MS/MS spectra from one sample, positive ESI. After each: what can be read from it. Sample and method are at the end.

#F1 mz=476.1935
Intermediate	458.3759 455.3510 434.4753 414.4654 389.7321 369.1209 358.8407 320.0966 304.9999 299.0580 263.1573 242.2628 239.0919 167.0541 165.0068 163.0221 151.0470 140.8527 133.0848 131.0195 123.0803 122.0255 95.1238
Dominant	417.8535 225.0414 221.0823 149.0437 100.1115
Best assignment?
Reads as siloxane background ion. Elutes at 5385 s.

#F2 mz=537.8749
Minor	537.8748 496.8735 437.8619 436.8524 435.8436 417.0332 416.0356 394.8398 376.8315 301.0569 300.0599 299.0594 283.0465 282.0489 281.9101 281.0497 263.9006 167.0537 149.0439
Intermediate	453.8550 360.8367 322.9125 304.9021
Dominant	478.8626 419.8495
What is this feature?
Reads as inorganic or metal-containing ion. Elutes at 5353 s.

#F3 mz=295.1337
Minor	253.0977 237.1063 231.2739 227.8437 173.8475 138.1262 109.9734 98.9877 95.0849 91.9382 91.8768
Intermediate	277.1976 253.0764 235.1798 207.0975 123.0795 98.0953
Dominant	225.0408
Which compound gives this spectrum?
Fragments with one fitting formula: 95.0849 C7H11+. Elutes at 5341 s.

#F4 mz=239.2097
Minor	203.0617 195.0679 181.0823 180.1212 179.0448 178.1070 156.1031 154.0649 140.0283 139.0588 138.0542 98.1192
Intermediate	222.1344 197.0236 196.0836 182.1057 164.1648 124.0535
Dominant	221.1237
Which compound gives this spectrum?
Ion formula C14H27N2O+; adduct and structure open. This scan alone may not settle the call. Much of the strong signal is not assigned to this ion. Elutes at 5322 s.

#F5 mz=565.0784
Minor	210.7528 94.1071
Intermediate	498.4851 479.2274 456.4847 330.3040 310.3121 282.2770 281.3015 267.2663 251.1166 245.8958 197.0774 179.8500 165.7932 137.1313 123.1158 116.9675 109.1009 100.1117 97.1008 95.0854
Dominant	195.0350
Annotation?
[M+H]+ of C16H26N2O16P2; a weak lead is dTDP-D-glucose, Cc1cn(C2CC(O)C(COP(=O)(O)OP(=O)(O)OC3OC(CO)C(O)C(O)C3O)O2)c(=O)[nH]c1=O or something close to it. This scan alone may not settle the call. Elutes at 5318 s.
Peak assignments: 95.0854 C7H11+; 97.1008 C7H13+; 100.1117 C6H14N+; 109.1009 C8H13+; 123.1158 C9H15+; 137.1313 C10H17+; 245.8958 C2O10P2+•
Structure candidates for C16H26N2O16P2 [M+H]+, most likely first: dTDP-D-glucose, Cc1cn(C2CC(O)C(COP(=O)(O)OP(=O)(O)OC3OC(CO)C(O)C(O)C3O)O2)c(=O)[nH]c1=O (0.50); other (0.50)

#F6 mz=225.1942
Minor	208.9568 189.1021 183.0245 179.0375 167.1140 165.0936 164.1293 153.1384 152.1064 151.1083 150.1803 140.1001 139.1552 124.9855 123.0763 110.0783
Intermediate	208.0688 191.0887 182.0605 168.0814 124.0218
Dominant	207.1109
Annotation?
Ion formula C13H25N2O+; adduct and structure open. This scan alone may not settle the call. Much of the strong signal is not assigned to this ion. Elutes at 5315 s.

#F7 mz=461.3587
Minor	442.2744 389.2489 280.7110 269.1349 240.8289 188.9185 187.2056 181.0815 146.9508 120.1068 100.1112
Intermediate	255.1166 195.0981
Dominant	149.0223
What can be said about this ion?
Likely formula C29H48O4 ([M+H]+, ion C29H49O4+). Class: Benzene and substituted derivatives. Elutes at 5372 s.
Peak assignments: 149.0223 C8H5O3+; 187.2056 C12H27O+
Structure candidates for C29H48O4 [M+H]+, most likely first: 1-O-decyl 2-O-undecyl benzene-1,2-dicarboxylate, CCCCCCCCCCCOC(=O)c1ccccc1C(=O)OCCCCCCCCCC (0.20); 2-henicosoxycarbonylbenzoic acid, CCCCCCCCCCCCCCCCCCCCCOC(=O)c1ccccc1C(=O)O (0.07); other (0.73)

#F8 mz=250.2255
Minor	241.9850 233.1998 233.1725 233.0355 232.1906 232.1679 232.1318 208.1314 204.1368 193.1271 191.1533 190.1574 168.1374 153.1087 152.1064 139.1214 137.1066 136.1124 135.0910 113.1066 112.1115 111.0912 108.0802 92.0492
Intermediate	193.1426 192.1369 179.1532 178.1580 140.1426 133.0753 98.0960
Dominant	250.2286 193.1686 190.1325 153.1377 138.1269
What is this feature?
Fragments with one fitting formula: 153.1377 C9H17N2+, 140.1426 C9H18N+, 138.1269 C9H16N+, 137.1066 C8H13N2+, 108.0802 C7H10N+, 98.0960 C6H12N+. Elutes at 5390 s.

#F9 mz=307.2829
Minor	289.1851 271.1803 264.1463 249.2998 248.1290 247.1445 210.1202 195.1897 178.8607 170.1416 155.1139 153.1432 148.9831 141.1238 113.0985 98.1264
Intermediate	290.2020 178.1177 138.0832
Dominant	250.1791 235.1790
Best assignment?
Ion formula C18H35N4+; adduct and structure open. This scan alone may not settle the call. Much of the strong signal is not assigned to this ion. Elutes at 5346 s.

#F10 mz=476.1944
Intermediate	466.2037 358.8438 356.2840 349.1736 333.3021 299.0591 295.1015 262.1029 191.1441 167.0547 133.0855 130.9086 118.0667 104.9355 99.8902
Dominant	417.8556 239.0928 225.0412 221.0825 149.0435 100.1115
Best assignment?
Reads as siloxane background ion. Elutes at 5323 s.

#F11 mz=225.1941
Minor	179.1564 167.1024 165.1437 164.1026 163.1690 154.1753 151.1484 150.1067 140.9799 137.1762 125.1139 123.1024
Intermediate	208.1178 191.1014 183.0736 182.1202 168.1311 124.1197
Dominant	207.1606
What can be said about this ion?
Best ion formula, uncertain: C13H25N2O+. Elutes at 5377 s.
Peak assignments: 207.1606 C13H21NO+•

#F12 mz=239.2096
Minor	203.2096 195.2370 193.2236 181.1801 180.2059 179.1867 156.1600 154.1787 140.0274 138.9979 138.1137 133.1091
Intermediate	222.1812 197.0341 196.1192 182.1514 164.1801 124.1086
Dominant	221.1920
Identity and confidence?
Ion formula C14H27N2O+; adduct and structure open. This scan alone may not settle the call. Much of the strong signal is not assigned to this ion. Elutes at 5398 s.

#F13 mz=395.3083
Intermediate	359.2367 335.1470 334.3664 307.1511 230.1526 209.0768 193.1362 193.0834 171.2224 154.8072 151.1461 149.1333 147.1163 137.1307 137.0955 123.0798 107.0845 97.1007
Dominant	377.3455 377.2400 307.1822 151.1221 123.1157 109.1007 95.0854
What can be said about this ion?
Fragments with one fitting formula: 151.1221 C9H15N2+, 147.1163 C11H15+, 137.0955 C9H13O+, 123.1157 C9H15+, 109.1007 C8H13+, 107.0845 C8H11+, 97.1007 C7H13+, 95.0854 C7H11+. Elutes at 5324 s.

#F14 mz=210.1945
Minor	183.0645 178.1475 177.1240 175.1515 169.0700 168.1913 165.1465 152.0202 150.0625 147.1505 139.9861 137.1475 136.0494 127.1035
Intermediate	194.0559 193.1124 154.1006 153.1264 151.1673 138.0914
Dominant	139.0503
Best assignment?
Ion formula C12H24N3+; adduct and structure open. This scan alone may not settle the call. Much of the strong signal is not assigned to this ion. Elutes at 5383 s.

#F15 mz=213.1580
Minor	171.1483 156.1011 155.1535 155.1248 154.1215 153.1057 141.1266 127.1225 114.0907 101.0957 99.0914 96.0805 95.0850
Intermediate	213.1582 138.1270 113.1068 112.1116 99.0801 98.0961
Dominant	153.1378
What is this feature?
Likely formula C11H20N2O2 ([M+H]+, ion C11H21N2O2+). Elutes at 5377 s.
Peak assignments: 96.0805 C6H10N+; 98.0961 C6H12N+; 99.0801 C6H11O+; 101.0957 C6H13O+; 112.1116 C7H14N+; 113.1068 C6H13N2+; 138.1270 C9H16N+ (loss of C2H5NO2); 141.1266 C9H17O+ (loss of C2H4N2O); 153.1378 C9H17N2+ (loss of C2H4O2); 213.1582 precursor

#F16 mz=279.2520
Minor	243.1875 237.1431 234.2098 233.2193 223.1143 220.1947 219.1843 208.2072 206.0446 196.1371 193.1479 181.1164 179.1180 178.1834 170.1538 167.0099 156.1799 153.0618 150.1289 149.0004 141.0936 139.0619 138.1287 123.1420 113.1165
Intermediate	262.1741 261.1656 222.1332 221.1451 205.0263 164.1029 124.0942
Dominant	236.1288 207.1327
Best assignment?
Best ion formula, uncertain: C16H31N4+. This scan alone may not settle the call. Much of the strong signal is not assigned to this ion. Elutes at 5369 s.

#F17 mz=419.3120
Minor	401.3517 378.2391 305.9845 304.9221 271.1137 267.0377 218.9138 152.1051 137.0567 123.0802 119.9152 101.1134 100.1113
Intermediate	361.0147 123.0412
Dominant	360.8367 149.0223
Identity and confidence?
Best ion formula, uncertain: C26H43O4+. Elutes at 5358 s.

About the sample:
Source: Mus musculus
Method: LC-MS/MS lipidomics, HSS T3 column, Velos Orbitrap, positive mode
Material: lung
Strain: C57BL/6J
Data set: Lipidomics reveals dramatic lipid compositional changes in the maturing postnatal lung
